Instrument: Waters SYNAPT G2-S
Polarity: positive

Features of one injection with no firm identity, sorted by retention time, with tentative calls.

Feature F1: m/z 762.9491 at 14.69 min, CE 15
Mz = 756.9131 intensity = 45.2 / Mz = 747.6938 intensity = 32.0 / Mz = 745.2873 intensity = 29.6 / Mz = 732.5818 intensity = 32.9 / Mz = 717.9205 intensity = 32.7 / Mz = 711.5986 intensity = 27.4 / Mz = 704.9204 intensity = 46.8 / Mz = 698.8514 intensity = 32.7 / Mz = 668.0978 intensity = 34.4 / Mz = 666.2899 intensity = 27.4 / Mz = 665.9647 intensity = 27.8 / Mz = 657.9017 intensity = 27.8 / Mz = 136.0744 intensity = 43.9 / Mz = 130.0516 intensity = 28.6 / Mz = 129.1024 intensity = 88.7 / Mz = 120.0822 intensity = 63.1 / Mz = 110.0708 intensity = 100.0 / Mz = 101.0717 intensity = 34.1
Small ions: 129.1024 C6H13N2O+, 110.0708 C5H8N3+, 101.0717 C4H9N2O+. Commonly read as 110.0708 (histidine immonium), though other structures fit. The spectrum may be mixed.

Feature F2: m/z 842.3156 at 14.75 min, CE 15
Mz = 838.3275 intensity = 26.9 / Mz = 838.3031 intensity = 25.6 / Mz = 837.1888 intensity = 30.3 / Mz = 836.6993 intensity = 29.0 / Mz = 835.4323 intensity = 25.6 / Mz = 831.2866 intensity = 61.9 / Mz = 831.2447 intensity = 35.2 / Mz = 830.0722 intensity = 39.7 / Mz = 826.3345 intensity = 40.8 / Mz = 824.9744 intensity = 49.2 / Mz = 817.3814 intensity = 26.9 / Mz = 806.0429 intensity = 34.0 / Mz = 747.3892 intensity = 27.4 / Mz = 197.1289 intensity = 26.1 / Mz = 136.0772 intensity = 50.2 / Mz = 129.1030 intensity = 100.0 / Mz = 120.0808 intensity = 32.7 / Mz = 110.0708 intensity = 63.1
Small ions: 129.1030 C6H13N2O+, 120.0808 C8H10N+, 110.0708 C5H8N3+. Commonly read as 120.0808 (phenylalanine immonium), 110.0708 (histidine immonium), though other structures fit. The spectrum may be mixed.

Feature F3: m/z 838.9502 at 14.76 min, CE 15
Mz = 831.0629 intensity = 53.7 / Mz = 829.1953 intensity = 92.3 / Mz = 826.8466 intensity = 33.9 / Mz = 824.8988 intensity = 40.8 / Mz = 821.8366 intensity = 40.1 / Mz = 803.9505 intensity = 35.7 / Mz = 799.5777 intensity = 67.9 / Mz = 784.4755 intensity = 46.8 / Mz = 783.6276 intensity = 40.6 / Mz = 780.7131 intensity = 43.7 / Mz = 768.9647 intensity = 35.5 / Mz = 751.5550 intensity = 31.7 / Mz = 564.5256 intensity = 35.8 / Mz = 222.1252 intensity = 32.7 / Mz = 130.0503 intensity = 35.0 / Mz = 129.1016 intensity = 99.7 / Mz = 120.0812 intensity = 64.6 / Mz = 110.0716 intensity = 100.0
Small ions: 130.0503 C5H8NO3+, 120.0812 C8H10N+. Commonly read as 120.0812 (phenylalanine immonium), though other structures fit. The spectrum may be mixed.

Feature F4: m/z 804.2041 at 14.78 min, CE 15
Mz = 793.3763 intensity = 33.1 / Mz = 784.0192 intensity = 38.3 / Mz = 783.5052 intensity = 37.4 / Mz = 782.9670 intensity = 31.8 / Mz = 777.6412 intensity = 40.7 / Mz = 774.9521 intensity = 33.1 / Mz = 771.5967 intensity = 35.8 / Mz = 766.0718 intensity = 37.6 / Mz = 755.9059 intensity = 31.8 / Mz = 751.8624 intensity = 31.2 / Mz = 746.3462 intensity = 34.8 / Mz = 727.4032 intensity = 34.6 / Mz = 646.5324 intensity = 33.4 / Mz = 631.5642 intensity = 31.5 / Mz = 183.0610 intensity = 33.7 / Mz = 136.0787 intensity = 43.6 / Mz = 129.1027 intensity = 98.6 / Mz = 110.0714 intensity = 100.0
Small ions: 129.1027 C6H13N2O+. The spectrum may be mixed.

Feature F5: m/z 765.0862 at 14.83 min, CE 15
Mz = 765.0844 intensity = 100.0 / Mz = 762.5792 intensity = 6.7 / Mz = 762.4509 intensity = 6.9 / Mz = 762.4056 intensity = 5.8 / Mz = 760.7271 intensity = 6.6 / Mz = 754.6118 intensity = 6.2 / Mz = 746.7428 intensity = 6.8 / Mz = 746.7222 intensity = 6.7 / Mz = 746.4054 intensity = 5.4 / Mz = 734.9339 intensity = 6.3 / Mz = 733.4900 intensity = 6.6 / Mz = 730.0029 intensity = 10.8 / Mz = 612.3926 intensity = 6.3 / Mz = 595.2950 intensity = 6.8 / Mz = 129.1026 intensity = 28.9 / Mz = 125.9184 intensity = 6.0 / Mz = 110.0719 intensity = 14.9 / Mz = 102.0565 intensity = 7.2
Small ions: 129.1026 C6H13N2O+. The spectrum may be mixed.

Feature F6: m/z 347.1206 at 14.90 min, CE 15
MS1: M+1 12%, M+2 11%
Mz = 331.9585 intensity = 7.3 / Mz = 331.2406 intensity = 7.5 / Mz = 331.2089 intensity = 11.3 / Mz = 329.1313 intensity = 7.1 / Mz = 289.8068 intensity = 23.1 / Mz = 228.1219 intensity = 7.1 assignment = C11H18NO4+ / Mz = 227.8637 intensity = 10.0 / Mz = 227.0758 intensity = 7.1 / Mz = 198.1351 intensity = 8.4 / Mz = 171.1454 intensity = 10.5 / Mz = 153.1071 intensity = 9.4 / Mz = 150.0920 intensity = 8.4 assignment = C9H12NO+ / Mz = 137.0703 intensity = 9.4 assignment = C7H9N2O+ / Mz = 136.0609 intensity = 100.0 assignment = C4H10NO4+ / Mz = 134.1234 intensity = 12.6 / Mz = 124.1123 intensity = 7.6 assignment = C8H14N+ / Mz = 114.0876 intensity = 7.1 / Mz = 100.0756 intensity = 6.8 assignment = C5H10NO+
Tentatively fructosyl-lysine, NC(CCCCNCC(=O)C(O)C(O)C(O)CO)C(=O)O or a related isomer (C12H24N2O7, [M+K]+). Another ion of the same compound would help confirm this.

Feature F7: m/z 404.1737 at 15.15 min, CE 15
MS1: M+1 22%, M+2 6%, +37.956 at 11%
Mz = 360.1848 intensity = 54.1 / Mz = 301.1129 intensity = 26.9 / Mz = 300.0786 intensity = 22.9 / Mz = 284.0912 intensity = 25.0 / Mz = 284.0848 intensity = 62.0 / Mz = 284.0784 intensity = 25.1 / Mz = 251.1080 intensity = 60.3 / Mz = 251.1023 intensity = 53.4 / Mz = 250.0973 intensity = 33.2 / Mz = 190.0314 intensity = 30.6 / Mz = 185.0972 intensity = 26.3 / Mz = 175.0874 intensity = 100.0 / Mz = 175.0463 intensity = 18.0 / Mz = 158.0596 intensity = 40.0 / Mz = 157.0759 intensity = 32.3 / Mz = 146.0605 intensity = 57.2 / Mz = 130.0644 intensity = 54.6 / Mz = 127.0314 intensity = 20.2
Neutral losses: CO2 to 360.1848. Small ions: 157.0759 C10H9N2+, 130.0644 C9H8N+. Commonly read as 130.0644 (indole methylene), though other structures fit. Tentative formulas, best first: C19H26N5O3S+ 0.26.

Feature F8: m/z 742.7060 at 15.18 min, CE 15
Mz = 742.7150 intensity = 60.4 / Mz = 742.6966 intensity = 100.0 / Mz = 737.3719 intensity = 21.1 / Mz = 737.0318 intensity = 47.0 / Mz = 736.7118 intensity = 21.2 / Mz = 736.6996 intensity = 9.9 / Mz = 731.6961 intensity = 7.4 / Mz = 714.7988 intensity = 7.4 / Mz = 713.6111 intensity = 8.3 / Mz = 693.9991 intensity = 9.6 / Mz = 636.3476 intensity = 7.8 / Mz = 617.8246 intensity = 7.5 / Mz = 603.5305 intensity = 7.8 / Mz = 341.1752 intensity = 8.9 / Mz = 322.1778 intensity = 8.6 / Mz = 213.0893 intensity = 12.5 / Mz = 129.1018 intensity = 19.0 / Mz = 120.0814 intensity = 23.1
Small ions: 120.0814 C8H10N+. Commonly read as 120.0814 (phenylalanine immonium), though other structures fit. The spectrum may be mixed.

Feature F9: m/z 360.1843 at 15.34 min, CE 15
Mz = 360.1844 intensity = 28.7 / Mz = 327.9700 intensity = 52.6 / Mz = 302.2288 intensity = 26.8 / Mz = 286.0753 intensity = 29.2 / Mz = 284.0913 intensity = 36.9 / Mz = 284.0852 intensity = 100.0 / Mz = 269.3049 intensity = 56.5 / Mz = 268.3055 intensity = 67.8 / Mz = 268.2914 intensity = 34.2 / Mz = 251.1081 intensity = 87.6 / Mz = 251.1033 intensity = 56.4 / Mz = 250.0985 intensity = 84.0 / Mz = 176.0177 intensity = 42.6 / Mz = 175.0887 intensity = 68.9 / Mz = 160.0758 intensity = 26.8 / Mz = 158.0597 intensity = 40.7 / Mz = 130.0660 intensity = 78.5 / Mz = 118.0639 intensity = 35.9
Small ions: 130.0660 C9H8N+. Commonly read as 130.0660 (indole methylene), though other structures fit. The spectrum may be mixed.

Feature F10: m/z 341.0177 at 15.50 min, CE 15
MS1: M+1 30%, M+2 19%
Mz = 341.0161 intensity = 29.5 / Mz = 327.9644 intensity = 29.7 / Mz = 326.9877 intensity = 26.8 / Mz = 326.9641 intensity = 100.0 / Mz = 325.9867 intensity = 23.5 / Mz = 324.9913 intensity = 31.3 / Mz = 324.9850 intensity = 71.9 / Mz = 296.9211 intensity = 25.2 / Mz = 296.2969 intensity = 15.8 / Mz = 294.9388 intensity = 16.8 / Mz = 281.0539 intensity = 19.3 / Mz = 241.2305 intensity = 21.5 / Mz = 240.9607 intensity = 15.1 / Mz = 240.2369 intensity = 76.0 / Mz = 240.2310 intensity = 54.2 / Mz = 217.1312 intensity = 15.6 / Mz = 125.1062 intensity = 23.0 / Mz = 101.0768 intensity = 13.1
Unassigned.

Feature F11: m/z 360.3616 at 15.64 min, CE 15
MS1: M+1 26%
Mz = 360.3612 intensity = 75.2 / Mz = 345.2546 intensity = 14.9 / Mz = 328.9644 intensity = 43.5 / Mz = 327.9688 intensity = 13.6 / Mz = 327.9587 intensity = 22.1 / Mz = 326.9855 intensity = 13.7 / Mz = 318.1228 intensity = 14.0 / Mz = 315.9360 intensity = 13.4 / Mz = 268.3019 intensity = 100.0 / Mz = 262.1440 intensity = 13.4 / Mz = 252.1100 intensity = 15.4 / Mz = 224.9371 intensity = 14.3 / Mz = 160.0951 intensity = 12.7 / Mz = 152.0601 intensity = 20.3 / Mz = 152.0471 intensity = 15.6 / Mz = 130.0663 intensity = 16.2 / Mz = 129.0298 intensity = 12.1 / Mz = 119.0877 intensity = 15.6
Best ion formula, uncertain: C25H46N+. Much of the strong signal is not assigned to this ion.

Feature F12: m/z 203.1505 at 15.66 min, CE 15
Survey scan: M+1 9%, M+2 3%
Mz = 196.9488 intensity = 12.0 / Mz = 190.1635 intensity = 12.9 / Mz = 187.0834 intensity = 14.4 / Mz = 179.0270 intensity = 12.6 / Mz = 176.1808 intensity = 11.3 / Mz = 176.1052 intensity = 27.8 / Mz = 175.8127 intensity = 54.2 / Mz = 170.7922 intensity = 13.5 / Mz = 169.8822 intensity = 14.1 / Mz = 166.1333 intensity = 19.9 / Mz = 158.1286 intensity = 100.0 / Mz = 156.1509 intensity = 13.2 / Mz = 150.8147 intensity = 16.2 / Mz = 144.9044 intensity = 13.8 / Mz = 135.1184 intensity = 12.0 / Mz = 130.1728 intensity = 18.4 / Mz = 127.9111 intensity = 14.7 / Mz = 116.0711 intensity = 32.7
Neutral losses: CH3NO to 158.1286. Small ions: 158.1286 C7H16N3O+, 116.0711 C5H10NO2+.

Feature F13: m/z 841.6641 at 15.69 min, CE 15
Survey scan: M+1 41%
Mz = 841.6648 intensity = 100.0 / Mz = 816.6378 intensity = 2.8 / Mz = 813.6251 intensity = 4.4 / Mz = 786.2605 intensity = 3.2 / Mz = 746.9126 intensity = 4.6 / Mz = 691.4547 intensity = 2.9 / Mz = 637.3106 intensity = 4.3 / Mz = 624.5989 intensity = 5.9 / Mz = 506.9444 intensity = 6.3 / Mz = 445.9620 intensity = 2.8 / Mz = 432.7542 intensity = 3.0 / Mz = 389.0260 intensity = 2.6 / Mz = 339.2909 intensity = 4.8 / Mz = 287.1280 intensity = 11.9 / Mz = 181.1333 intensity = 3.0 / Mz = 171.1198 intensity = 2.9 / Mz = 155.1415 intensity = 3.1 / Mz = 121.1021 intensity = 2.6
Best ion formula, uncertain: C51H94KO6+. Another ion of the same compound would help confirm this.

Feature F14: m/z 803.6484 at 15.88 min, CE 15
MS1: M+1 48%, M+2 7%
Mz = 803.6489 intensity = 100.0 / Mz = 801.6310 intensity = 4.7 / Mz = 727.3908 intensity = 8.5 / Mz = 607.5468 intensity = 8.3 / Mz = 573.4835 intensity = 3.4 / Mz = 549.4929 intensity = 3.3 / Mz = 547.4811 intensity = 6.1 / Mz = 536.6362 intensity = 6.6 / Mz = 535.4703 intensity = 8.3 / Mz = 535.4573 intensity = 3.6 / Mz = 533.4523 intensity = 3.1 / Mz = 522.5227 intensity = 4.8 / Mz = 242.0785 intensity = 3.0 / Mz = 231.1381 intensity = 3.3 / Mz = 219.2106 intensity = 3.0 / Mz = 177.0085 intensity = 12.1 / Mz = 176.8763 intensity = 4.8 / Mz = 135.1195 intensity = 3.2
Unassigned.

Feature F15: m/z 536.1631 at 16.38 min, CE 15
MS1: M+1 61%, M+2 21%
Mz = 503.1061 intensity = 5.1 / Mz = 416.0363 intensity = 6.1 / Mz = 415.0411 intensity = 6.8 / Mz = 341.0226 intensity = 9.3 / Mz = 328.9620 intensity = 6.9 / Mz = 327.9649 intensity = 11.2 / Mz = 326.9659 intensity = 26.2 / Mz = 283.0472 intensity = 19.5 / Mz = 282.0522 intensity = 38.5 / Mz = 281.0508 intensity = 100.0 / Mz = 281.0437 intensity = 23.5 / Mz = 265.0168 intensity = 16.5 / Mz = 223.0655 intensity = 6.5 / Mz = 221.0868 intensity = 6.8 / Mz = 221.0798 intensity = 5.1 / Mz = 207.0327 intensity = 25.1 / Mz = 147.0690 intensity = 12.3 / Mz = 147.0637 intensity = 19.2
Reads as siloxane background ion.

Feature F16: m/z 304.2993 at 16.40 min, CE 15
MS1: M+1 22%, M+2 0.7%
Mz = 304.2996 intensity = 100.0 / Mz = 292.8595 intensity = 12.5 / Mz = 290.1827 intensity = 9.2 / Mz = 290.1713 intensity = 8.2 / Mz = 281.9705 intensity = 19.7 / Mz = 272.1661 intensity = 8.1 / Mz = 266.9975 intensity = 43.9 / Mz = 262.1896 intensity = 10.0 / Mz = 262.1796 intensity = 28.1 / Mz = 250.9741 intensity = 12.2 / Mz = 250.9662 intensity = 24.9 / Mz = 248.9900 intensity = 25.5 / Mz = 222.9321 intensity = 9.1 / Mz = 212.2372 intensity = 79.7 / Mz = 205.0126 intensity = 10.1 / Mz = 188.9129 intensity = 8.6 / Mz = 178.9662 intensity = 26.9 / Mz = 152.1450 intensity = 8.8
Tentatively Benzododecinium, CCCCCCCCCCCC[N+](C)(C)Cc1ccccc1 or a related isomer (C21H38N, [M]+). Much of the strong signal is not assigned to this ion.

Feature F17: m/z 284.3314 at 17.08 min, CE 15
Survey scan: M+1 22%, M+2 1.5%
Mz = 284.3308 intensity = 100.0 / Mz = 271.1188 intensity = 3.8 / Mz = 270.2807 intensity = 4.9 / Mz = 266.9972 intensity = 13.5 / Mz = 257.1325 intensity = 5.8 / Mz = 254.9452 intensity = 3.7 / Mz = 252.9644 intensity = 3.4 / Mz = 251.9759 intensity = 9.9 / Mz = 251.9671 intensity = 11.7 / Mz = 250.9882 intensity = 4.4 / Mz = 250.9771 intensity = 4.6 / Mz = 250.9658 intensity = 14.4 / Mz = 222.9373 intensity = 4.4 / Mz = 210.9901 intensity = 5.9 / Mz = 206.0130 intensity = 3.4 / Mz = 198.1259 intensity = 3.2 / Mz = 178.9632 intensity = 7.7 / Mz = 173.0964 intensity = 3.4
Unassigned.

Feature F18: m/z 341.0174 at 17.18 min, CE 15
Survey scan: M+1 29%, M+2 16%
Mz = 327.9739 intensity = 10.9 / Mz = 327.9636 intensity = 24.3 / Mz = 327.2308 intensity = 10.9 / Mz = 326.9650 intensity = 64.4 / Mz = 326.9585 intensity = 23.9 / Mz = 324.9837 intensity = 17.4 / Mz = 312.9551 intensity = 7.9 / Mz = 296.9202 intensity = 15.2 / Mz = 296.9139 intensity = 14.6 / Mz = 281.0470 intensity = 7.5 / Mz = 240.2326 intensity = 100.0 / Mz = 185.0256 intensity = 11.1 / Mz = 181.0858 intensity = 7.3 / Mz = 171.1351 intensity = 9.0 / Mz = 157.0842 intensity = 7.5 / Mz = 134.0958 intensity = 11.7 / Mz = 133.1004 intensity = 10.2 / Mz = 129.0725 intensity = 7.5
Small ions: 134.0958 C9H12N+, 133.1004 C10H13+.

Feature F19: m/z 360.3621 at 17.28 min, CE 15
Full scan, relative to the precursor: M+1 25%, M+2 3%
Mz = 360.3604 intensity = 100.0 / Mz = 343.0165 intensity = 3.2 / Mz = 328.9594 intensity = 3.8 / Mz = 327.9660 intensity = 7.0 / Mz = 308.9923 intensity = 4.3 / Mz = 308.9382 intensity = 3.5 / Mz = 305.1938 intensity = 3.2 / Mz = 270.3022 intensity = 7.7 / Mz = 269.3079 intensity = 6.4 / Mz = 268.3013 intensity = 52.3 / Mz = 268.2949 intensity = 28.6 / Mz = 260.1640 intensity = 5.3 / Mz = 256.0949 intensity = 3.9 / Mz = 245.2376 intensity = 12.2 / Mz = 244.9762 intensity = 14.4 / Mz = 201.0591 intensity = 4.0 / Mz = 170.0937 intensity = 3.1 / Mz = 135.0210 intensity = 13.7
Tentatively Cetalkonium, CCCCCCCCCCCCCCCC[N+](C)(C)Cc1ccccc1 or a related isomer (C25H46N, [M]+).

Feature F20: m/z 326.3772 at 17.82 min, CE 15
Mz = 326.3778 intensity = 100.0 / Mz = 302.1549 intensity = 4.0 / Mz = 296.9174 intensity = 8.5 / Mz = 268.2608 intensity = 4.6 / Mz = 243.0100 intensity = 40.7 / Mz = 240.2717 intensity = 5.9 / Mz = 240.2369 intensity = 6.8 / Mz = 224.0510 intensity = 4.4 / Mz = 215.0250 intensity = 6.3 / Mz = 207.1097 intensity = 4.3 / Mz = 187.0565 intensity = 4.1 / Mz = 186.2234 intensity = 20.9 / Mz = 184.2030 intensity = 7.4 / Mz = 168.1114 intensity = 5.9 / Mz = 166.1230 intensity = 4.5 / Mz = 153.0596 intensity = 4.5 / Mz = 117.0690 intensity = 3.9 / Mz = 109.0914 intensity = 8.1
Best ion formula, uncertain: C22H48N+. The spectrum may be mixed.

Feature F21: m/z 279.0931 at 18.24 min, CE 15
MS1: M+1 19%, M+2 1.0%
Mz = 279.0938 intensity = 32.3 assignment = precursor / Mz = 265.0186 intensity = 4.9 / Mz = 249.9896 intensity = 2.6 / Mz = 248.9881 intensity = 8.9 / Mz = 236.9506 intensity = 2.0 / Mz = 202.0483 intensity = 9.2 / Mz = 201.0466 intensity = 100.0 assignment = C12H10OP+ (C6H6 lost) / Mz = 173.0512 intensity = 11.6 / Mz = 171.0386 intensity = 3.9 / Mz = 171.0324 intensity = 2.1 / Mz = 168.9917 intensity = 3.7 / Mz = 154.0785 intensity = 4.1 / Mz = 132.0812 intensity = 2.7 / Mz = 129.0690 intensity = 6.9 / Mz = 128.0620 intensity = 2.1
Tentatively Triphenylphosphine oxide, O=P(c1ccccc1)(c1ccccc1)c1ccccc1 (C18H15OP, [M+H]+). Likely class: Benzene and substituted derivatives. This scan alone may not settle the call.
Possible structures for C18H15OP [M+H]+ (probability): Triphenylphosphine oxide, O=P(c1ccccc1)(c1ccccc1)c1ccccc1: 0.69; other: 0.31

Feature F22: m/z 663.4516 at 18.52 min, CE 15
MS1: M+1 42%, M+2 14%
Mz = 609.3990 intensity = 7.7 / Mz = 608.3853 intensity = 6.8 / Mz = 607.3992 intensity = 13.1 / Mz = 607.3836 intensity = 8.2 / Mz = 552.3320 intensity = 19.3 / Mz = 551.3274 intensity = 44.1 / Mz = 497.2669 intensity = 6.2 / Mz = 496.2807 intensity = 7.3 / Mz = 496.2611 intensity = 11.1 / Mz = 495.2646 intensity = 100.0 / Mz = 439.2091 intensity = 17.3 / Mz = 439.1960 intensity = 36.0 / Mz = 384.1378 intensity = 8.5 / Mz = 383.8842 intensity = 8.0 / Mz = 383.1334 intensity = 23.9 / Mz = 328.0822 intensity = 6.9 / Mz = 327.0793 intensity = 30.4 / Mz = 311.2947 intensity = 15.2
Ion formula C42H64O4P+; adduct and structure open. This scan alone may not settle the call.

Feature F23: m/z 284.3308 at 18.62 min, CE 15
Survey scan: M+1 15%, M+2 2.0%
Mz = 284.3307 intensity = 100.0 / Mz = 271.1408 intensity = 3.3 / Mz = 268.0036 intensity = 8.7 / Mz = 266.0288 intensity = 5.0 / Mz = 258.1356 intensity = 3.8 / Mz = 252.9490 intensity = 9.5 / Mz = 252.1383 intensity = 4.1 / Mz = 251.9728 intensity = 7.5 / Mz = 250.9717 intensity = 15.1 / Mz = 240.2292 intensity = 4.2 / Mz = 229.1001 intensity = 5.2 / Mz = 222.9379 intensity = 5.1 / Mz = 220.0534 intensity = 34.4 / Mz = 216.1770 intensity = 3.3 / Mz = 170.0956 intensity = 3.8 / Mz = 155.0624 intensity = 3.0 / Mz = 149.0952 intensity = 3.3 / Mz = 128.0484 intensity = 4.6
Unknown.

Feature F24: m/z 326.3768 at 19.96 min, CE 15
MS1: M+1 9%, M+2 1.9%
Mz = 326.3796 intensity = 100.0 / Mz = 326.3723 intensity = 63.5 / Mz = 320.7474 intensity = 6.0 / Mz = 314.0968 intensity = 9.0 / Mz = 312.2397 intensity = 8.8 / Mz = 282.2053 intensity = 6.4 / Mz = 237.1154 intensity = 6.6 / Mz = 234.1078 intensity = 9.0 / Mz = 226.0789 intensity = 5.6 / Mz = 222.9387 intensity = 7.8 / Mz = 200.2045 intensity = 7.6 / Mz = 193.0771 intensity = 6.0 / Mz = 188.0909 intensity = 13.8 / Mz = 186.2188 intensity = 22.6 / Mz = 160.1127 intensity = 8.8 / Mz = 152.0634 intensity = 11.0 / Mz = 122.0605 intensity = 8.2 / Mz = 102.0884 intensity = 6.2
Best ion formula, uncertain: C22H48N+. This scan alone may not settle the call.

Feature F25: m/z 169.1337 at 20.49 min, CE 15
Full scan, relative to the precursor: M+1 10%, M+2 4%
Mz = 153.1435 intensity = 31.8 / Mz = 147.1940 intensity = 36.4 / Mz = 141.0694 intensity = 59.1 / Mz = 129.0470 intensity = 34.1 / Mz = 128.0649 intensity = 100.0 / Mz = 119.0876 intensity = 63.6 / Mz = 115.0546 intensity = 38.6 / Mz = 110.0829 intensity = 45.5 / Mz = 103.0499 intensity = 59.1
Best ion formula, uncertain: C9H17N2O+. This scan alone may not settle the call. Much of the strong signal is not assigned to this ion.
